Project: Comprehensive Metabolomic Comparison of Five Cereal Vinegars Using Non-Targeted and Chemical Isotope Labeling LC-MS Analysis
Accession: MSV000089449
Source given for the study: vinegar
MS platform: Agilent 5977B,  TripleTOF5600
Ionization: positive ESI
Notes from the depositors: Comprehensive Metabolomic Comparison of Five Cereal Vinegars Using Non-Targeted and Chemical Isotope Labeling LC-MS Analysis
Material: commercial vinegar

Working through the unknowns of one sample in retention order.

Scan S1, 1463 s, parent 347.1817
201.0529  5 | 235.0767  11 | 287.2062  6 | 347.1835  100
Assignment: Ion formula probably C18H28NaO5+. This ion alone may not settle the call.

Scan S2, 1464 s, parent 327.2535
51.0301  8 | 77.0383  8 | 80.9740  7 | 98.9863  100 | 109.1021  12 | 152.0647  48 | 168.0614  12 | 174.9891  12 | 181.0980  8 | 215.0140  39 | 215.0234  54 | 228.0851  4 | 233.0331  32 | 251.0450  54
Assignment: Ion formula probably C19H35O4+. The call may need more than this one scan. Some main peaks are unassigned, so the spectrum may be mixed.

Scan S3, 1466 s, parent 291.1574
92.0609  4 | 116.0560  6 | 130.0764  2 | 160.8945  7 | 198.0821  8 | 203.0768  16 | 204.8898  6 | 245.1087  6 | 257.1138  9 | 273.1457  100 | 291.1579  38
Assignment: Ion formula probably C17H23O4+. A better scan would help confirm this.

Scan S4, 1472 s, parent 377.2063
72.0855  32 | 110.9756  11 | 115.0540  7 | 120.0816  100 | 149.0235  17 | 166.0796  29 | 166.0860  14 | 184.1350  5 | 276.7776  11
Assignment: By mass alone: 120.0816 C8H10N+, 115.0540 C9H7+. Possible markers: 120.0816 (phenylalanine immonium). No confident formula. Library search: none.

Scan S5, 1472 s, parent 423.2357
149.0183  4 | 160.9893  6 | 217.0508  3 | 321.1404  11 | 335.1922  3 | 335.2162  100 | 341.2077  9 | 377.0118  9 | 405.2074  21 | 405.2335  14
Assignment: Ion formula probably C21H36NaO7+. This ion alone may not settle the call.

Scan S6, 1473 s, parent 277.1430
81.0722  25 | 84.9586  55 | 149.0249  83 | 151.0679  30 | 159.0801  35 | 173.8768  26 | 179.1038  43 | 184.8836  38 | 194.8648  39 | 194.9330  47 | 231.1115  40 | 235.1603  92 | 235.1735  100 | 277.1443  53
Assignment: Ion formula probably C16H21O4+. The call may need more than this one scan. Some main peaks are unassigned, so the spectrum may be mixed.

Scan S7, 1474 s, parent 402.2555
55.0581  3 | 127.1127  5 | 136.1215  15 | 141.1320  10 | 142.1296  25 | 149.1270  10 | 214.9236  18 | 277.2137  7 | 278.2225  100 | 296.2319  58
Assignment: Ion formula probably C21H37O7+. What was isolated is the M+1 isotope of that ion.

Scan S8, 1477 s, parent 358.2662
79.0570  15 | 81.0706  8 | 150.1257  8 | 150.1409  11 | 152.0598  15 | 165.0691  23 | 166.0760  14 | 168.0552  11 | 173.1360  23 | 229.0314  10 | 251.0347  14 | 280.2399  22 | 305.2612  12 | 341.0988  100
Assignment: Ion formula probably C20H37O5+. What was isolated is the M+1 isotope of that ion.

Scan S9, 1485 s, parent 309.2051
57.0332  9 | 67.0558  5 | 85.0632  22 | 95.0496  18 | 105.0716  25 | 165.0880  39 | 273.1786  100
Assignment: Ion formula probably C18H29O4+. This ion alone may not settle the call. Some main peaks are unassigned, so the spectrum may be mixed.

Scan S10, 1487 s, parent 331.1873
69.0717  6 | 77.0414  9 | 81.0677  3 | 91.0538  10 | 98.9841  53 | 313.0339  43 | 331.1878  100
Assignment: Ion formula probably C18H28NaO4+. Estimated probability 0.65.
Assigned peaks: 91.0538 C7H7+ | 331.1878 C18H28NaO4+ (precursor)

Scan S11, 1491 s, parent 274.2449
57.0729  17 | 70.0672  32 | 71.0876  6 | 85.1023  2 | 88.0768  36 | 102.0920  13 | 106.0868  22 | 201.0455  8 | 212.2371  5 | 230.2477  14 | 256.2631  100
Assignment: No confident formula. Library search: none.

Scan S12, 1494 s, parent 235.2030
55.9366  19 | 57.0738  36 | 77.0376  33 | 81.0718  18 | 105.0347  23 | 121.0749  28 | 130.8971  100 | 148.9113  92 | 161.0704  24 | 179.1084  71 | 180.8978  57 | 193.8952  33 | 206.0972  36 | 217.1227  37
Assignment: No confident formula. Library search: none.

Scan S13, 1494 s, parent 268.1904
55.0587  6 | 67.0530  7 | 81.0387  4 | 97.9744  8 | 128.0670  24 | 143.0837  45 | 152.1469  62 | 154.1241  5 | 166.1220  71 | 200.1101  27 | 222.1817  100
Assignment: C15H26NO3+; most likely C15H25NO3 as [M+H]+. No structure assigned.

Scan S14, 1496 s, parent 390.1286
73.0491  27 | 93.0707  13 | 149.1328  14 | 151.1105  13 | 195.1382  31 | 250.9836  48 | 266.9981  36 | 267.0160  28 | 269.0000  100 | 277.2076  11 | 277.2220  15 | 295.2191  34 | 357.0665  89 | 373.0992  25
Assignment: By mass alone: 149.1328 C11H17+, 93.0707 C7H9+. No confident formula. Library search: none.

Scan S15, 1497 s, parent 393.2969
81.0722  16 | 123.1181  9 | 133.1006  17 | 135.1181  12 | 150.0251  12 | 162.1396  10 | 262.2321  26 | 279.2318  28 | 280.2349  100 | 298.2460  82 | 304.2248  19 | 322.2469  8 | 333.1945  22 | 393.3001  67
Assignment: By mass alone: 135.1181 C10H15+, 133.1006 C10H13+. No confident formula. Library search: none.
